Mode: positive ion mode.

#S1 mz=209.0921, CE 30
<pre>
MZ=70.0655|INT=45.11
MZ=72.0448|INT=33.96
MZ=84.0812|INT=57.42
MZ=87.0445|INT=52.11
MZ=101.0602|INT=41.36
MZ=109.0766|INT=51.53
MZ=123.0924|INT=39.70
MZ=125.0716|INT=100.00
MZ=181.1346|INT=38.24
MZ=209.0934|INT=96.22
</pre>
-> Likely formula C10H12N2O3 ([M+H]+, ion C10H13N2O3+).
Assigned peaks: 209.0934 = precursor; 125.0716 = C6H9N2O+ loss of C4H4O2; 123.0924 = C7H11N2+ loss of C3H2O3; 109.0766 = C6H9N2+ loss of C4H4O3; 101.0602 = C5H9O2+ loss of C5H4N2O; 87.0445 = C4H7O2+ loss of C6H6N2O; 84.0812 = C5H10N+ loss of C5H3NO3; 72.0448 = C3H6NO+ loss of C7H7NO2; 70.0655 = C4H8N+ loss of C6H5NO3

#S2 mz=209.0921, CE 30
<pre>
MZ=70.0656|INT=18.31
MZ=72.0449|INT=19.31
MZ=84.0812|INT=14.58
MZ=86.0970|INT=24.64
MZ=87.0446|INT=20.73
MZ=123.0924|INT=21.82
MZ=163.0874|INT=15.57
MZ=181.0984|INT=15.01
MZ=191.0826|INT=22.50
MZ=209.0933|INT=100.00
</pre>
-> Likely formula C10H12N2O3 ([M+H]+, ion C10H13N2O3+). A better scan would help confirm this.
Assigned peaks: 209.0933 = precursor; 191.0826 = C10H11N2O2+ loss of H2O; 181.0984 = C9H13N2O2+ loss of CO; 163.0874 = C9H11N2O+ loss of CH2O2; 123.0924 = C7H11N2+ loss of C3H2O3; 87.0446 = C4H7O2+ loss of C6H6N2O; 84.0812 = C5H10N+ loss of C5H3NO3; 72.0449 = C3H6NO+ loss of C7H7NO2; 70.0656 = C4H8N+ loss of C6H5NO3

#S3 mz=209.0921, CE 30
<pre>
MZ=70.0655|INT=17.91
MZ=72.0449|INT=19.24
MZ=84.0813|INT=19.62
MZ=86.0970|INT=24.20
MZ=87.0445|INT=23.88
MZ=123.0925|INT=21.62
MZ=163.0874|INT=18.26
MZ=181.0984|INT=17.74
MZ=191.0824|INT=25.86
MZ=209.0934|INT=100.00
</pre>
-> Likely formula C10H12N2O3 ([M+H]+, ion C10H13N2O3+).
Assigned peaks: 209.0934 = precursor; 191.0824 = C10H11N2O2+ loss of H2O; 181.0984 = C9H13N2O2+ loss of CO; 163.0874 = C9H11N2O+ loss of CH2O2; 123.0925 = C7H11N2+ loss of C3H2O3; 87.0445 = C4H7O2+ loss of C6H6N2O; 84.0813 = C5H10N+ loss of C5H3NO3; 72.0449 = C3H6NO+ loss of C7H7NO2; 70.0655 = C4H8N+ loss of C6H5NO3

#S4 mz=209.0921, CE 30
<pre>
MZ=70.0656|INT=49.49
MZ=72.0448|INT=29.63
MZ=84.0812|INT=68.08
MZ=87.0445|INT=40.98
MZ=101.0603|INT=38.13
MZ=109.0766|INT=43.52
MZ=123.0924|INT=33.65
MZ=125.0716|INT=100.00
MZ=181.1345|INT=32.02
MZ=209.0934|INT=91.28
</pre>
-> Likely formula C10H12N2O3 ([M+H]+, ion C10H13N2O3+).
Assigned peaks: 209.0934 = precursor; 125.0716 = C6H9N2O+ loss of C4H4O2; 123.0924 = C7H11N2+ loss of C3H2O3; 109.0766 = C6H9N2+ loss of C4H4O3; 101.0603 = C5H9O2+ loss of C5H4N2O; 87.0445 = C4H7O2+ loss of C6H6N2O; 84.0812 = C5H10N+ loss of C5H3NO3; 72.0448 = C3H6NO+ loss of C7H7NO2; 70.0656 = C4H8N+ loss of C6H5NO3

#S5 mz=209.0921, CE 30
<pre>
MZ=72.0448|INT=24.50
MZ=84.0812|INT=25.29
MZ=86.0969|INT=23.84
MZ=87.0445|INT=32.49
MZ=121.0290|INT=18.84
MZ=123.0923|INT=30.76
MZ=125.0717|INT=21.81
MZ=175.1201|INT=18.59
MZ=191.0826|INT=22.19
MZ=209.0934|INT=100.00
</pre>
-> Likely formula C10H12N2O3 ([M+H]+, ion C10H13N2O3+).
Assigned peaks: 209.0934 = precursor; 191.0826 = C10H11N2O2+ loss of H2O; 125.0717 = C6H9N2O+ loss of C4H4O2; 123.0923 = C7H11N2+ loss of C3H2O3; 121.0290 = C7H5O2+ loss of C3H8N2O; 87.0445 = C4H7O2+ loss of C6H6N2O; 84.0812 = C5H10N+ loss of C5H3NO3; 72.0448 = C3H6NO+ loss of C7H7NO2

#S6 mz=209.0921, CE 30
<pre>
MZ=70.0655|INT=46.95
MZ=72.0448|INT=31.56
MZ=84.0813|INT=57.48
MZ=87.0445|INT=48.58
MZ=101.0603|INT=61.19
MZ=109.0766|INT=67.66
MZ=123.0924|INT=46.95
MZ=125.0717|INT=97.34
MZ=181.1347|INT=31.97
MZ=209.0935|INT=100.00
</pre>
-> Likely formula C10H12N2O3 ([M+H]+, ion C10H13N2O3+).
Assigned peaks: 209.0935 = precursor; 125.0717 = C6H9N2O+ loss of C4H4O2; 123.0924 = C7H11N2+ loss of C3H2O3; 109.0766 = C6H9N2+ loss of C4H4O3; 101.0603 = C5H9O2+ loss of C5H4N2O; 87.0445 = C4H7O2+ loss of C6H6N2O; 84.0813 = C5H10N+ loss of C5H3NO3; 72.0448 = C3H6NO+ loss of C7H7NO2; 70.0655 = C4H8N+ loss of C6H5NO3

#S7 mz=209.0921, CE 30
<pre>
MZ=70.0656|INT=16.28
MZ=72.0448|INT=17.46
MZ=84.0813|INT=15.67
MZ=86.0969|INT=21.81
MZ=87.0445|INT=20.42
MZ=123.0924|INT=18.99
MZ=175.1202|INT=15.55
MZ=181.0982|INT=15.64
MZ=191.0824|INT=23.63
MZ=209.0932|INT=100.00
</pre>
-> Likely formula C10H12N2O3 ([M+H]+, ion C10H13N2O3+). A better scan would help confirm this.
Assigned peaks: 209.0932 = precursor; 191.0824 = C10H11N2O2+ loss of H2O; 181.0982 = C9H13N2O2+ loss of CO; 123.0924 = C7H11N2+ loss of C3H2O3; 87.0445 = C4H7O2+ loss of C6H6N2O; 84.0813 = C5H10N+ loss of C5H3NO3; 72.0448 = C3H6NO+ loss of C7H7NO2; 70.0656 = C4H8N+ loss of C6H5NO3

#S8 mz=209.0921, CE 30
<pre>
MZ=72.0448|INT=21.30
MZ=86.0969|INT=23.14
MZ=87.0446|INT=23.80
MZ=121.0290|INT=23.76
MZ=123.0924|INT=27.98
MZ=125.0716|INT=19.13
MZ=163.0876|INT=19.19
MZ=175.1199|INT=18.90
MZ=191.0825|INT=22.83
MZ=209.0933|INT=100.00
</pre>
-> Likely formula C10H12N2O3 ([M+H]+, ion C10H13N2O3+).
Assigned peaks: 209.0933 = precursor; 191.0825 = C10H11N2O2+ loss of H2O; 163.0876 = C9H11N2O+ loss of CH2O2; 125.0716 = C6H9N2O+ loss of C4H4O2; 123.0924 = C7H11N2+ loss of C3H2O3; 121.0290 = C7H5O2+ loss of C3H8N2O; 87.0446 = C4H7O2+ loss of C6H6N2O; 72.0448 = C3H6NO+ loss of C7H7NO2

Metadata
MS platform: Thermo Orbitrap Exploris 480
Preparation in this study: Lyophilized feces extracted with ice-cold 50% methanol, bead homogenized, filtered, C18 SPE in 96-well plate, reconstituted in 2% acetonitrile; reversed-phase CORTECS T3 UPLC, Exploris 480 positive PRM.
Material: feces
Extract: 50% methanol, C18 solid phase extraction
Clinical group: ME/CFS patient
Run details: sample source: Fecal sample; condition: MECFS
Data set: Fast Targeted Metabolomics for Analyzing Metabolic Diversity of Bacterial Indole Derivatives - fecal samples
